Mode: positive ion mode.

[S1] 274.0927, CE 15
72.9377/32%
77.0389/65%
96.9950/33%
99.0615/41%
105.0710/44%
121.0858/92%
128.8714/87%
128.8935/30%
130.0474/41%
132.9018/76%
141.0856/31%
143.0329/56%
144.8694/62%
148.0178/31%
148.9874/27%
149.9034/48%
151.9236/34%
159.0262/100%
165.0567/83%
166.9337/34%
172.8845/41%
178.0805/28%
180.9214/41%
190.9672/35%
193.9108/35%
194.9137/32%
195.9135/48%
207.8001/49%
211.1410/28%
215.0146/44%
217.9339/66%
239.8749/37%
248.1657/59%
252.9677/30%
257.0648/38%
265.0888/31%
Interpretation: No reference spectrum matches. No formula scored well. It comes off at 2.0 min.

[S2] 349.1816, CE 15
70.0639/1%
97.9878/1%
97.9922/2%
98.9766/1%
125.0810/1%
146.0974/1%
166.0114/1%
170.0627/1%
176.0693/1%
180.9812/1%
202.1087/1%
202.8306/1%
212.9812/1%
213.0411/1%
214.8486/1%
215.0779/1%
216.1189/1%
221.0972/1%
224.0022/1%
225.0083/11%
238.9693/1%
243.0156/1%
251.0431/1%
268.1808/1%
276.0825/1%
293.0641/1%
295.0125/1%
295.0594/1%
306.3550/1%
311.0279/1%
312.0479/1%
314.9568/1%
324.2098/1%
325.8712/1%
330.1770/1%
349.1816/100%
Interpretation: Tentative composition C14H30NaO8+. Another ion of the same compound would help confirm this. It comes off at 2.2 min.

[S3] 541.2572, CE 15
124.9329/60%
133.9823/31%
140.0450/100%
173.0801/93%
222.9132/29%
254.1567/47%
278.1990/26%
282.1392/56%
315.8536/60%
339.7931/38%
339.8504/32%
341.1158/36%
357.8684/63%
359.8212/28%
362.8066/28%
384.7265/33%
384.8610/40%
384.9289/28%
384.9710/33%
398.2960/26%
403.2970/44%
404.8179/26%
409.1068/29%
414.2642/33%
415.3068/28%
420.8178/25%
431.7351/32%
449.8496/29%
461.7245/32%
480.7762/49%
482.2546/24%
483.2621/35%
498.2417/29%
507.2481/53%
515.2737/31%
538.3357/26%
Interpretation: Tentative composition C22H46KO12+. Another ion of the same compound would help confirm this. Some main peaks are unassigned, so the spectrum may be mixed. It comes off at 2.8 min.

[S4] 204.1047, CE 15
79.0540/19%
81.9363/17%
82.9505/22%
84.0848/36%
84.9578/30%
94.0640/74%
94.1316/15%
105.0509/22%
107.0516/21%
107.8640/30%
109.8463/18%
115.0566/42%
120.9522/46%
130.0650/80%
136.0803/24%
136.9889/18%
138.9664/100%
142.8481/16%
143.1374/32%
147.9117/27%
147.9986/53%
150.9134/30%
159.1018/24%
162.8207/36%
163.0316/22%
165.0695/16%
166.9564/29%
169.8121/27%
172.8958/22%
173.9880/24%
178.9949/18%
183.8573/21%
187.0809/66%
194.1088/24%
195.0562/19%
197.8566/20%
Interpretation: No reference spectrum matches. No formula scored well. It comes off at 3.6 min.

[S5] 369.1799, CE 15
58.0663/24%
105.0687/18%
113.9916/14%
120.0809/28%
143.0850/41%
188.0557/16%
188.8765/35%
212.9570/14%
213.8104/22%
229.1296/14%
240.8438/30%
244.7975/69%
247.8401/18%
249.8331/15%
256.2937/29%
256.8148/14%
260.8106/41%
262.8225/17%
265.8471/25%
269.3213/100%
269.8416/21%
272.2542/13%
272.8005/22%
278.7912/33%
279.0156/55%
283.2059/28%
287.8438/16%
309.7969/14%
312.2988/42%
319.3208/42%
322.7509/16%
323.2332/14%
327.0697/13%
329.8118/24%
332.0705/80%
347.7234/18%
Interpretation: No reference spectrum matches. No formula scored well. It comes off at 3.9 min.

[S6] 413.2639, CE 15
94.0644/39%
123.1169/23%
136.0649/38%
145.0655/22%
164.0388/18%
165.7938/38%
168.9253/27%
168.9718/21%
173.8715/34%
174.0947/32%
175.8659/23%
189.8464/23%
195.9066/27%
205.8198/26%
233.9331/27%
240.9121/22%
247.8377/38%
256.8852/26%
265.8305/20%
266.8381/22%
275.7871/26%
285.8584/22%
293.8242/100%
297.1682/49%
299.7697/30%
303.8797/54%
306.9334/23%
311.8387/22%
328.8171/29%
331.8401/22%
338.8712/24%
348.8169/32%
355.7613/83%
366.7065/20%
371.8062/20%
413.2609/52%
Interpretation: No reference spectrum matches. No formula scored well. The spectrum may be mixed. It comes off at 4.9 min.

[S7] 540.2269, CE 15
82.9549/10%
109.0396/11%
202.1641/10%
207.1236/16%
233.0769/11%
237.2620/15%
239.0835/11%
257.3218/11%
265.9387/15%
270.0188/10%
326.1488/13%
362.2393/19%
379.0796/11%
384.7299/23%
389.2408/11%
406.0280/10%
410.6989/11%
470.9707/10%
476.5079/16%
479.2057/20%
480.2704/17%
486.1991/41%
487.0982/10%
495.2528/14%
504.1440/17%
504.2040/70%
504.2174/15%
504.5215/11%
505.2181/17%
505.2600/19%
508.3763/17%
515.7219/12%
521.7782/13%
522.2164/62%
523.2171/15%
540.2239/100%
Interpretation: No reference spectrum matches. No formula scored well. Losses from the precursor: 3 H2O to 486.1991. It comes off at 6.0 min.

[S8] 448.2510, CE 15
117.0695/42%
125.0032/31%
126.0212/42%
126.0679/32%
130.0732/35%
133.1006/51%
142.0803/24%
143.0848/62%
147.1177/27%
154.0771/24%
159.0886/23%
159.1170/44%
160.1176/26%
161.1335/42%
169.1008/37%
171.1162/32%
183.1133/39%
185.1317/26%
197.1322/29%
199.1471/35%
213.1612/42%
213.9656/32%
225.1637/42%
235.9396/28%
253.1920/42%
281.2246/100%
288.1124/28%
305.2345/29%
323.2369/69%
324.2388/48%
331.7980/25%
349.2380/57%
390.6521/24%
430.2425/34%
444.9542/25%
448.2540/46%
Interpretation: Tentative composition C25H38NO4S+. Another ion of the same compound would help confirm this. It comes off at 6.0 min.
Assigned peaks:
  448.2540 = C25H38NO4S+ (precursor)
  430.2425 = C25H36NO3S+
  349.2380 = C21H33O4+
  323.2369 = C23H31O+
  305.2345 = C19H31NO2+•
  225.1637 = C17H21+
  199.1471 = C15H19+
  197.1322 = C15H17+
  185.1317 = C14H17+
  171.1162 = C13H15+
  169.1008 = C13H13+
  159.1170 = C12H15+
  154.0771 = C12H10+•
  147.1177 = C11H15+
  143.0848 = C11H11+
  133.1006 = C10H13+
  126.0212 = C2H8NO3S+
  117.0695 = C9H9+

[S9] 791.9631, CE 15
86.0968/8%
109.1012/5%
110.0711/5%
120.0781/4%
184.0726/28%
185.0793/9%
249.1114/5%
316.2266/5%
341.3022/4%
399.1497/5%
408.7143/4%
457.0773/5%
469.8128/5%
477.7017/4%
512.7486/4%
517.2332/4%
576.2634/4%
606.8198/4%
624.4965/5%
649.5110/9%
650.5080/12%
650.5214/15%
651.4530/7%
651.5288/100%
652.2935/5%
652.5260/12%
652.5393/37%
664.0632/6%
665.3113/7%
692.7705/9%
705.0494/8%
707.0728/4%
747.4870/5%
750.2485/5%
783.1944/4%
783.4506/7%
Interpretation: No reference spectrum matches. No formula scored well. The spectrum may be mixed. It comes off at 6.2 min.

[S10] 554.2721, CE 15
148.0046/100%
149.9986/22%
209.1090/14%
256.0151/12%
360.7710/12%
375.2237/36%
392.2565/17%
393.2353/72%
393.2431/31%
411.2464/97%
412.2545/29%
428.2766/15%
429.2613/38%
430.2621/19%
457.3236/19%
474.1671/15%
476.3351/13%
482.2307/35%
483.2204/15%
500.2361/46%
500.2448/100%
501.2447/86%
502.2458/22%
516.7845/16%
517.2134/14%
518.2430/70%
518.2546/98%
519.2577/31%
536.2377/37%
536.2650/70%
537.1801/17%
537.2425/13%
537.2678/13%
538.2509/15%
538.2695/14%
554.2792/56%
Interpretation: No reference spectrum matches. No formula scored well. Losses from the precursor: H2O to 536.2650, 2 H2O to 518.2546. It comes off at 6.4 min.

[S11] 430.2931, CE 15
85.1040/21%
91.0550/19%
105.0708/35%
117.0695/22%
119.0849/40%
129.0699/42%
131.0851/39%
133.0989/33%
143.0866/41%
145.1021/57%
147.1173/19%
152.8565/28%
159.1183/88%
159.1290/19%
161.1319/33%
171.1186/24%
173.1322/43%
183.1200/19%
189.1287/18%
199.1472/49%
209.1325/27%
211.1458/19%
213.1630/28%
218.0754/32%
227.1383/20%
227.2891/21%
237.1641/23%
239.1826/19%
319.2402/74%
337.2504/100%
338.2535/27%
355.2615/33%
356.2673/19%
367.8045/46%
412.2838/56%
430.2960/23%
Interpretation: Tentative composition C26H40NO4+. This spectrum alone may not be enough to confirm it. It comes off at 6.8 min.

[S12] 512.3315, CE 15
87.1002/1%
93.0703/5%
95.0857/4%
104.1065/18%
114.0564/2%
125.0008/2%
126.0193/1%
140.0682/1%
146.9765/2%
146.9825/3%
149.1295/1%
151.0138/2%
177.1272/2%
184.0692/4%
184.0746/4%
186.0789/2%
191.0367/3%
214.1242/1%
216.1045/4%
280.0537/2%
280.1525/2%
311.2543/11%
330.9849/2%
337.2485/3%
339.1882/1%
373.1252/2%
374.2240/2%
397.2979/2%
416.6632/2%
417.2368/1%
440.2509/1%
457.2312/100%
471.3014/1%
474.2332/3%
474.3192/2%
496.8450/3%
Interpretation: Tentative composition C24H51NO8P+. This spectrum alone may not be enough to confirm it. Some main peaks are unassigned, so the spectrum may be mixed. It comes off at 8.5 min.

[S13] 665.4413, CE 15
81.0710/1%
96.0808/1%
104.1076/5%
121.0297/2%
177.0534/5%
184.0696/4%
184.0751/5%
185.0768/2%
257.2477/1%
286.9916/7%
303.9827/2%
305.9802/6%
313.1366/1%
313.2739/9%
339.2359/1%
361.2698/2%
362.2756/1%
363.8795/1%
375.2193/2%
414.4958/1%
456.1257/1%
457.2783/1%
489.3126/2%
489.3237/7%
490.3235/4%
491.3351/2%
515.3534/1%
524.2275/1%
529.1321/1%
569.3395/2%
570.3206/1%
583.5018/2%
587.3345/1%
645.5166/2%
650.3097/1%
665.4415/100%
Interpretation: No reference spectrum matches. No formula scored well. It comes off at 8.8 min.

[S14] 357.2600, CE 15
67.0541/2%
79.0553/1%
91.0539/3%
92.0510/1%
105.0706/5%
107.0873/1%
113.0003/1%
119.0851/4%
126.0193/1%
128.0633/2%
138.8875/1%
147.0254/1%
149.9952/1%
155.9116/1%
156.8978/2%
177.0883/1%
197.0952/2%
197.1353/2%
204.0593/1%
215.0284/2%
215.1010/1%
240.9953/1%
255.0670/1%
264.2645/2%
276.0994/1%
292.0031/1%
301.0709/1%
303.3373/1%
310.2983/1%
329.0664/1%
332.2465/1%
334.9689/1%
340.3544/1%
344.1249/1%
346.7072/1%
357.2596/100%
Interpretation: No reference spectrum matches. No formula scored well. It comes off at 8.8 min.

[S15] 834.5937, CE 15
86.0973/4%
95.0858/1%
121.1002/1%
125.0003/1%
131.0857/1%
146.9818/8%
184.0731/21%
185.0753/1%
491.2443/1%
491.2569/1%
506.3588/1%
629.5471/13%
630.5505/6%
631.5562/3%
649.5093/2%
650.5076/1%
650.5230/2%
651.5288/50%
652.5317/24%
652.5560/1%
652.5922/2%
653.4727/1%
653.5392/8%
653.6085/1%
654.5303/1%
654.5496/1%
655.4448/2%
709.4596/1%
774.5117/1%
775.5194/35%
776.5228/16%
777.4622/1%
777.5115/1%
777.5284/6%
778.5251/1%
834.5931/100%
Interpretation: Tentative composition C46H86NNaO8P+. Class: Glycerophospholipids. It comes off at 9.9 min.
Assigned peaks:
  834.5931 = C46H86NNaO8P+ (precursor)
  146.9818 = C2H5NaO4P+
  86.0973 = C5H12N+

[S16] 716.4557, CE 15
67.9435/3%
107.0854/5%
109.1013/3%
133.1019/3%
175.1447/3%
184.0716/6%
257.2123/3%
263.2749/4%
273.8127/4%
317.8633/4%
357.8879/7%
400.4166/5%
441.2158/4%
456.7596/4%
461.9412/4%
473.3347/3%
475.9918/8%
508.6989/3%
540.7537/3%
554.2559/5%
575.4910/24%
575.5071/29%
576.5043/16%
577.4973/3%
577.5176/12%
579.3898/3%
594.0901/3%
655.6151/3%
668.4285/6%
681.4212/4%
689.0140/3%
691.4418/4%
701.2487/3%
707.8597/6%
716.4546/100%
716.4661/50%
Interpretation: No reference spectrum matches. No formula scored well. The spectrum may be mixed. It comes off at 10.5 min.

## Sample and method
Mass spectrometer: Waters SYNAPT G2-S
